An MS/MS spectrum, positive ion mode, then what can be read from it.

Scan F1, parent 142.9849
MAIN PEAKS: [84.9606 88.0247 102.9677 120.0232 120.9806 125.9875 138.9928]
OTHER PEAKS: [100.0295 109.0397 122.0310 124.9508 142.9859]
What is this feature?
Likely inorganic or metal-containing ion. tR 4.2 min.

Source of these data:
Organism or sample type: Homo sapiens
Acquired on: maXis
Clinical group: healthy
Material: facial skin swab
Extract: ethanol-water 1:1
Method: C18 reverse phase, ESI positive, maXis
Dataset: Shiseido skin samples
Keywords: skin, beauty products
